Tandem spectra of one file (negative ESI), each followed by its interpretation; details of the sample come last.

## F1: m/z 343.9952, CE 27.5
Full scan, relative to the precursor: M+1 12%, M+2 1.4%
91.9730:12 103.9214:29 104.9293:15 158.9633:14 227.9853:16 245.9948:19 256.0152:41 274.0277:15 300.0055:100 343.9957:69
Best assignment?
Losses from the precursor: CO2 to 300.0055. Formula: undetermined. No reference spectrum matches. Retention time: 233 s.

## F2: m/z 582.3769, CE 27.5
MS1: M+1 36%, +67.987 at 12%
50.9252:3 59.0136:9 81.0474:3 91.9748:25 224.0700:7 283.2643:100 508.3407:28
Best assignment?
Probably LPC 18:0, C26H54NO7P, as [M+CH3COO]-. Estimated probability 0.77. Retention time: 241 s.
Assigned peaks: 59.0136: C2H3O2-; 224.0700: C7H15NO5P-; 283.2643: C18H35O2-; 508.3407: C25H51NO7P- (loss of C3H6O2)

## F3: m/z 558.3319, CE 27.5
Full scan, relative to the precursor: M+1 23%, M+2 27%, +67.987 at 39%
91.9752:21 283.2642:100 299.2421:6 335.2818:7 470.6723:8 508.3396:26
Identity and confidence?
Probably LPC 18:0, C26H54NO7P, as [M+Cl]-. Estimated probability 0.83. Retention time: 241 s.
Assigned peaks: 283.2642: C18H35O2-

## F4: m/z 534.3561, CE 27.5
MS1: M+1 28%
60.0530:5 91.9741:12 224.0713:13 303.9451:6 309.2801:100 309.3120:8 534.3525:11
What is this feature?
Likely formula C27H54NO7P ([M-H]-, ion C27H53NO7P-). Estimated probability 0.82. Retention time: 248 s.
Assigned peaks: 309.2801: C20H37O2-; 534.3525: C27H53NO7P- (precursor)
Structure candidates for C27H54NO7P [M-H]-, most likely first: CCCCCCCCC=CCCCCCCCCCC(=O)OCC(O)COP(=O)(O)OCCN(C)C (in silico) 0.13; CC(=CC(=O)OCC(O)COP(=O)(O)OCCN(C)C)CCCC(C)CCCC(C)CCCC(C)C (in silico) 0.04; none of these 0.83

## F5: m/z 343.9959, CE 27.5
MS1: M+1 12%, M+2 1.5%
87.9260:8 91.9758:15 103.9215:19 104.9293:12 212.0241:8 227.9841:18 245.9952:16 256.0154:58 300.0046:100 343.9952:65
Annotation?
Candidate ion formulas, none certain: C8H12NO10P2- (score 0.12, explains 64%). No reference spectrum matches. Retention time: 254 s.

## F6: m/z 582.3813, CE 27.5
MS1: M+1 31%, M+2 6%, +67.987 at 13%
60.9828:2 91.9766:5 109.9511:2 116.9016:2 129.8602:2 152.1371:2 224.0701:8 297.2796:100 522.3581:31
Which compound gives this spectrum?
Probably LPC 19:0, C27H56NO7P, as [M+HCOO]-. Estimated probability 0.72. Retention time: 264 s.
Assigned peaks: 224.0701: C7H15NO5P-; 297.2796: C19H37O2-; 522.3581: C26H53NO7P- (loss of C2H4O2)

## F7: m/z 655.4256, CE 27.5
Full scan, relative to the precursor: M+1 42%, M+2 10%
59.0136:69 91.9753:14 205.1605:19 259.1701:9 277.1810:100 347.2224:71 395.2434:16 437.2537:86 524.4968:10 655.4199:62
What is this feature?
[M-H]- of C39H60O8; best candidate, uncertain: CC(C)(C)c1cc(CCC(=O)OCC(CO)(CO)COC(=O)CCc2cc(C(C)(C)C)c(O)c(C(C)(C)C)c2)cc(C(C)(C)C)c1O. Class: Benzene and substituted derivatives. Estimated probability 0.61. Retention time: 283 s.
Assigned peaks: 59.0136: C2H3O2-; 205.1605: C14H21O-; 259.1701: C17H23O2-; 277.1810: C17H25O3-; 347.2224: C21H31O4-; 395.2434: C22H35O6-; 437.2537: C24H37O7-; 655.4199: C39H59O8- (precursor)
Structure candidates for C39H60O8 [M-H]-, most likely first: CC(C)(C)c1cc(CCC(=O)OCC(CO)(CO)COC(=O)CCc2cc(C(C)(C)C)c(O)c(C(C)(C)C)c2)cc(C(C)(C)C)c1O 0.61; none of these 0.39

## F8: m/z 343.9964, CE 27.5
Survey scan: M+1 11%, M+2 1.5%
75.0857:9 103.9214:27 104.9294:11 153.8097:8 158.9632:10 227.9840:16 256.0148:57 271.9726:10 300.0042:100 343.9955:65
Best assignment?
Candidate ion formulas, none certain: C8H12NO10P2- (score 0.11, explains 62%). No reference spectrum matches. Retention time: 297 s.

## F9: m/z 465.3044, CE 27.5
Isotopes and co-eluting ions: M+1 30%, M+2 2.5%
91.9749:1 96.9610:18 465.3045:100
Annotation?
[M-H]- of C27H46O4S; probably cholesterol sulfate, CC(C)CCCC(C)C1CCC2C3CC=C4CC(OS(=O)(=O)O)CCC4(C)C3CCC12C or a near isomer. Class: Steroids and steroid derivatives. Estimated probability 0.79. Retention time: 302 s.
Assigned peaks: 96.9610: HO4S-; 465.3045: C27H45O4S- (precursor)
Structure candidates for C27H46O4S [M-H]-, most likely first: cholesterol sulfate, CC(C)CCCC(C)C1CCC2C3CC=C4CC(OS(=O)(=O)O)CCC4(C)C3CCC12C 0.41; CC(CCC(C)(C)C)C1CCC2C3CC=C4CC(OS(=O)(=O)O)CCC4(C)C3CCC12C 0.05; none of these 0.54

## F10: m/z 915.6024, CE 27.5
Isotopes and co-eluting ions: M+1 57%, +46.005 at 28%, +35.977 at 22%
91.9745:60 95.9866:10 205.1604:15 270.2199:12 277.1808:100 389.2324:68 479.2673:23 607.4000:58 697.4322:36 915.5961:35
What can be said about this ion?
Tentatively CC(C)(C)c1cc(CCC(=O)OCC(CO)(COC(=O)CCc2cc(C(C)(C)C)c(O)c(C(C)(C)C)c2)COC(=O)CCc2cc(C(C)(C)C)c(O)c(C(C)(C)C)c2)cc(C(C)(C)C)c1O or a related isomer (C56H84O10, [M-H]-). Class: Benzene and substituted derivatives. Estimated probability 0.52. Retention time: 319 s.
Assigned peaks: 95.9866: C4O3-•; 205.1604: C14H21O-; 277.1808: C17H25O3-; 389.2324: C23H33O5-; 479.2673: C26H39O8-; 607.4000: C38H55O6-; 697.4322: C41H61O9-; 915.5961: C56H83O10- (precursor)
Structure candidates for C56H84O10 [M-H]-, most likely first: CC(C)(C)c1cc(CCC(=O)OCC(CO)(COC(=O)CCc2cc(C(C)(C)C)c(O)c(C(C)(C)C)c2)COC(=O)CCc2cc(C(C)(C)C)c(O)c(C(C)(C)C)c2)cc(C(C)(C)C)c1O 0.28; none of these 0.72

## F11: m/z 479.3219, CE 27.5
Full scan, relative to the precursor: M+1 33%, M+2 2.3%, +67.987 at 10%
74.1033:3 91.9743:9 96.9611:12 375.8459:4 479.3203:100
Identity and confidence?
Tentatively CC(C)C(C)CCC(C)C1CCC2C3CC=C4CC(OS(=O)(=O)O)CCC4(C)C3CCC12C or a related isomer (C28H48O4S, [M-H]-). Retention time: 322 s.

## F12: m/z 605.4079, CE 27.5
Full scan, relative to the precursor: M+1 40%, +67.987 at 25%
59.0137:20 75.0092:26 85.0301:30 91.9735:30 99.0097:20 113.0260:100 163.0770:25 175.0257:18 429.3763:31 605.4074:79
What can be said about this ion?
Likely formula C35H58O8 ([M-H]-, ion C35H57O8-). Estimated probability 0.85. Retention time: 339 s.
Assigned peaks: 59.0137: C2H3O2-; 75.0092: C2H3O3-; 85.0301: C4H5O2-; 99.0097: C4H3O3-; 113.0260: C5H5O3-; 163.0770: C10H11O2-; 175.0257: C6H7O6-; 429.3763: C29H49O2- (loss of C6H8O6); 605.4074: C35H57O8- (precursor)
Structure candidates for C35H58O8 [M-H]-, most likely first: Cc1c(C)c2c(c(C)c1OC1OC(C(=O)O)C(O)C(O)C1O)CCC(C)(CCCC(C)CCCC(C)CCCC(C)C)O2 (in silico) 0.17; none of these 0.83

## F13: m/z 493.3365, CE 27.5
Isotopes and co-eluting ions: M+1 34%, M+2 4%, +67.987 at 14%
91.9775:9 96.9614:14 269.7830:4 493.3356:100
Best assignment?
Tentatively beta-Sitosteryl sulfate, CCC(CCC(C)C1CCC2C3CC=C4CC(OS(=O)(=O)O)CCC4(C)C3CCC12C)C(C)C or a related isomer (C29H50O4S, [M-H]-). Estimated probability 0.64. Retention time: 342 s.
Assigned peaks: 96.9614: HO4S-; 493.3356: C29H49O4S- (precursor)
Structure candidates for C29H50O4S [M-H]-, most likely first: beta-Sitosteryl sulfate, CCC(CCC(C)C1CCC2C3CC=C4CC(OS(=O)(=O)O)CCC4(C)C3CCC12C)C(C)C 0.35; CCC(CCC(C)C1CCC2C3=CCC4CC(OS(=O)(=O)O)CCC4(C)C3CCC21C)C(C)C 0.08; CC(C)CCCC(C)C1CCC2(C)C3CC=C4CC(OS(=O)(=O)O)CCC4(C)C3(C)CCC12C 0.05; CCC(CCC(C)C1CCC2C3C=CC4CC(OS(=O)(=O)O)CCC4(C)C3CCC12C)C(C)C 0.04; none of these 0.48

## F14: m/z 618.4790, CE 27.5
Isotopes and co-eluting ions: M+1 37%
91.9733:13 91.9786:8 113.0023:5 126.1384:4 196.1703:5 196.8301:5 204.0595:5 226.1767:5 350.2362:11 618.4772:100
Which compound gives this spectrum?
Likely formula C34H69NO6S ([M-H]-, ion C34H68NO6S-). A better scan would help confirm this. Estimated probability 0.74. Retention time: 402 s.
Assigned peaks: 196.1703: C12H22NO-; 350.2362: C17H36NO4S-; 618.4772: C34H68NO6S- (precursor)
Structure candidates for C34H69NO6S [M-H]-, most likely first: Sulfobacin A, CC(C)CCCCCCCCCCCC(O)CC(=O)NC(CS(=O)(=O)O)C(O)CCCCCCCCCCCC(C)C 0.35; none of these 0.65

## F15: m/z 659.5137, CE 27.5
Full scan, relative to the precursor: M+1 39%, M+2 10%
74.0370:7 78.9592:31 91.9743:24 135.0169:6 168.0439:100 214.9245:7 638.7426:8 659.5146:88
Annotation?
Likely formula C36H73N2O6P ([M-H]-, ion C36H72N2O6P-). Class: Sphingolipids. Estimated probability 0.96. Retention time: 415 s.
Assigned peaks: 78.9592: O3P-; 168.0439: C4H11NO4P-; 659.5146: C36H72N2O6P- (precursor)

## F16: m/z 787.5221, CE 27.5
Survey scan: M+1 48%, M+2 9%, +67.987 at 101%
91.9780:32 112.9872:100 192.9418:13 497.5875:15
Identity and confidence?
Best ion formula, uncertain: C39H77N2NaO10P-. Another ion of the same compound would help confirm this. Estimated probability 0.64. Retention time: 419 s.
Assigned peaks: 192.9418: C3NO7P-•

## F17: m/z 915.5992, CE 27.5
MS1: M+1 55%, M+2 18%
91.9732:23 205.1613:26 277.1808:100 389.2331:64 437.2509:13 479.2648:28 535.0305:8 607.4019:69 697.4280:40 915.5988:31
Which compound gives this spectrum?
Tentatively CC(C)(C)c1cc(CCC(=O)OCC(CO)(COC(=O)CCc2cc(C(C)(C)C)c(O)c(C(C)(C)C)c2)COC(=O)CCc2cc(C(C)(C)C)c(O)c(C(C)(C)C)c2)cc(C(C)(C)C)c1O or a related isomer (C56H84O10, [M-H]-). Class: Benzene and substituted derivatives. Estimated probability 0.53. Retention time: 424 s.
Assigned peaks: 205.1613: C14H21O-; 277.1808: C17H25O3-; 389.2331: C23H33O5-; 437.2509: C31H33O2-; 479.2648: C26H39O8-; 607.4019: C38H55O6-; 915.5988: C56H83O10- (precursor)
Structure candidates for C56H84O10 [M-H]-, most likely first: CC(C)(C)c1cc(CCC(=O)OCC(CO)(COC(=O)CCc2cc(C(C)(C)C)c(O)c(C(C)(C)C)c2)COC(=O)CCc2cc(C(C)(C)C)c(O)c(C(C)(C)C)c2)cc(C(C)(C)C)c1O 0.36; none of these 0.64

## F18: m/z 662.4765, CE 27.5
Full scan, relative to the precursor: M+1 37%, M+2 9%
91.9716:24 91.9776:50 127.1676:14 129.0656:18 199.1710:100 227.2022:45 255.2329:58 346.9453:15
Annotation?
Tentatively CCCCCCCCCCCCCCC(=O)OCC(COP(=O)(O)OCCCN)OC(=O)CCCCCCCCCCCCC or a related isomer (C35H70NO8P, [M-H]-). Class: Glycerophospholipids. Estimated probability 0.51. Retention time: 425 s.
Assigned peaks: 199.1710: C12H23O2-; 227.2022: C14H27O2-; 255.2329: C16H31O2-

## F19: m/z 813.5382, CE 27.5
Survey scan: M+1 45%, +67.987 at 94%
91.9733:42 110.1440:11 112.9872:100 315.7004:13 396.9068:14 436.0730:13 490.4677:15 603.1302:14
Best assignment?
Best ion formula, uncertain: C41H79N2NaO10P-. Another ion of the same compound would help confirm this. Estimated probability 0.85. Retention time: 434 s.

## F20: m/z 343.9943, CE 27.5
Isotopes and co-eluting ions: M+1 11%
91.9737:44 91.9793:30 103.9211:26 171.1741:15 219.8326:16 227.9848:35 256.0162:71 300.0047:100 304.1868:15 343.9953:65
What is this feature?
Losses from the precursor: CO2 to 300.0047. Formula: undetermined. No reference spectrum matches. Retention time: 446 s.

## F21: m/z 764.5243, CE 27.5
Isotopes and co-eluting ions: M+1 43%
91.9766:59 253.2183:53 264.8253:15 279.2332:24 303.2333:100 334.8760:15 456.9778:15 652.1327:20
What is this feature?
Likely formula C43H76NO8P ([M-H]-, ion C43H75NO8P-). Class: Glycerophospholipids. Estimated probability 0.96. Retention time: 446 s.
Assigned peaks: 253.2183: C16H29O2-; 279.2332: C18H31O2-; 303.2333: C20H31O2-
Structure candidates for C43H76NO8P [M-H]-, most likely first: CCCCCC=CCC=CCC=CCC=CCCCC(=O)OC(COC(=O)CCCCCCCC=CCCCCCC)COP(=O)(O)OCCN(C)C 0.30; CCC=CCC=CCC=CCC=CCCCCCCC(=O)OCC(COP(=O)(O)OCCN(C)C)OC(=O)CCCCCCCC=CCCCCCC 0.13; CCC=CCC=CCC=CCCCCCCCC(=O)OCC(COP(=O)(O)OCCN(C)C)OC(=O)CCCCCCCC=CCC=CCCCCC 0.04; none of these 0.53

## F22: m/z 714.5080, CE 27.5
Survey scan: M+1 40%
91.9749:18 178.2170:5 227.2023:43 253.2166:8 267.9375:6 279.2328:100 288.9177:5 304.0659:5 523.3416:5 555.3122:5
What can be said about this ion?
Likely formula C39H74NO8P ([M-H]-, ion C39H73NO8P-). Estimated probability 0.96. Retention time: 450 s.
Assigned peaks: 227.2023: C14H27O2-; 253.2166: C16H29O2-; 279.2328: C18H31O2-; 523.3416: C26H52O8P- (loss of C13H21N)
Structure candidates for C39H74NO8P [M-H]-, most likely first: CCCCCC=CCC=CCCCCCCCC(=O)OC(COC(=O)CCCCCCCCCCCCC)COP(=O)(O)OCCN(C)C 0.26; CCCCCC=CCC=CCCCCCCCC(=O)OCC(COP(=O)(O)OCCN(C)C)OC(=O)CCCCCCCCCCCCC 0.22; none of these 0.52

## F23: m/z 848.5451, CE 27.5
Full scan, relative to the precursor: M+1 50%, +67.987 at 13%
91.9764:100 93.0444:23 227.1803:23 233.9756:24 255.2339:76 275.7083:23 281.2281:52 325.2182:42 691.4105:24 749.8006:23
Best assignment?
Probably PE O-40:8;O, C45H76NO8P, as [M+CH3COO]-. Estimated probability 0.72. Retention time: 454 s.
Assigned peaks: 227.1803: C17H23-; 255.2339: C16H31O2-

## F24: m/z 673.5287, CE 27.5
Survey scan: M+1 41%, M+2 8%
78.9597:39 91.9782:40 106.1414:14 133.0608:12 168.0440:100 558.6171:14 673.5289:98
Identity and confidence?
Likely formula C37H75N2O6P ([M-H]-, ion C37H74N2O6P-). Estimated probability 0.82. Retention time: 462 s.
Assigned peaks: 78.9597: O3P-; 168.0440: C4H11NO4P-; 673.5289: C37H74N2O6P- (precursor)

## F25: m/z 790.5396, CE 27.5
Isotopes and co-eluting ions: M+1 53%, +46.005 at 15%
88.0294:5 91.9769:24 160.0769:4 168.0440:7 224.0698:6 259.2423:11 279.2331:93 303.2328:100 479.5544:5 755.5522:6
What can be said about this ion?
Likely formula C45H78NO8P ([M-H]-, ion C45H77NO8P-). Estimated probability 0.97. Retention time: 464 s.
Assigned peaks: 160.0769: C10H10NO-; 168.0440: C4H11NO4P-; 224.0698: C7H15NO5P-; 259.2423: C19H31-; 279.2331: C18H31O2-; 303.2328: C20H31O2-; 479.5544: C34H71-
Structure candidates for C45H78NO8P [M-H]-, most likely first: PE-NMe2(20:4(5Z,8Z,11Z,14Z)/18:2(9Z,12Z)), CCCCCC=CCC=CCC=CCC=CCCCC(=O)OCC(COP(=O)(O)OCCN(C)C)OC(=O)CCCCCCCC=CCC=CCCCCC 0.30; PE-NMe2(18:2(9Z,12Z)/20:4(5Z,8Z,11Z,14Z)), CCCCCC=CCC=CCC=CCC=CCCCC(=O)OC(COC(=O)CCCCCCCC=CCC=CCCCCC)COP(=O)(O)OCCN(C)C 0.29; none of these 0.41

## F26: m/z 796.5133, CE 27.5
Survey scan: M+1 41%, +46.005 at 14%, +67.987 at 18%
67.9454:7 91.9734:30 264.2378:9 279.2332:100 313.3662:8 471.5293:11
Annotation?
Tentatively the lipid PE 38:5;O2 (C43H76NO10P, [M-H]-). Estimated probability 0.59. Retention time: 466 s.
Assigned peaks: 279.2332: C18H31O2-

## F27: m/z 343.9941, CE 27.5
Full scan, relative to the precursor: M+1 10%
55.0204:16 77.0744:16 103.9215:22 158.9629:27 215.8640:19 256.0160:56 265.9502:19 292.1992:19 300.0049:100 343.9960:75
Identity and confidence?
Losses from the precursor: CO2 to 300.0049, C6H6 to 265.9502. Formula: undetermined. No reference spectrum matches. Retention time: 468 s.

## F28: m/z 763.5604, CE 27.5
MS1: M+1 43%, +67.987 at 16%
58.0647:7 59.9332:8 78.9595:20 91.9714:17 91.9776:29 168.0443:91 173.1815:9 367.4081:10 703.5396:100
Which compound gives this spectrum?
Likely formula C39H79N2O7P ([M+HCOO]-, ion C40H80N2O9P-). Estimated probability 0.86. Retention time: 472 s.
Assigned peaks: 78.9595: O3P-; 168.0443: C4H11NO4P-; 367.4081: C24H51N2-; 703.5396: C38H76N2O7P- (loss of C2H4O2)

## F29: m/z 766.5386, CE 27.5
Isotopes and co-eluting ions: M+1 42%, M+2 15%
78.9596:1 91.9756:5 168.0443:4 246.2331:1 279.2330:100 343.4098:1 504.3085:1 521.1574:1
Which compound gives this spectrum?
Likely formula C43H78NO8P ([M-H]-, ion C43H77NO8P-). Class: Glycerophospholipids. Estimated probability 0.99. Retention time: 477 s.
Assigned peaks: 279.2330: C18H31O2-
Structure candidates, most likely first: CCCCCC=CCC=CCCCCCCCC(=O)OCC(COP(=O)(O)OCCN(C)C)OC(=O)CCCCCCCC=CCC=CCCCCC as [M-H]- 0.20; CCCCCC=CCC=CCCCCCCCC(=O)OCC(OC(=O)CCCCCCCC=CCC=CCCCCC)OP(=O)(O)OCC[N+](C)(C)C as [M-H]- 0.04; none of these 0.76

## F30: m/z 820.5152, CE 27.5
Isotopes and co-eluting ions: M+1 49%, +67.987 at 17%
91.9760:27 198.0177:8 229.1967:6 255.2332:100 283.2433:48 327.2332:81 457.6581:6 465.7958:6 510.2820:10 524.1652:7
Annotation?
Likely formula C45H76NO10P ([M-H]-, ion C45H75NO10P-). Class: Glycerophospholipids. Estimated probability 0.76. Retention time: 488 s.
Assigned peaks: 198.0177: C4H9NO6P-; 229.1967: C17H25-; 255.2332: C16H31O2-; 283.2433: C21H31-; 510.2820: C23H45NO9P-

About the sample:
Acquired on: Thermo Q Exactive Orbitrap
Run type: pooled QC
Run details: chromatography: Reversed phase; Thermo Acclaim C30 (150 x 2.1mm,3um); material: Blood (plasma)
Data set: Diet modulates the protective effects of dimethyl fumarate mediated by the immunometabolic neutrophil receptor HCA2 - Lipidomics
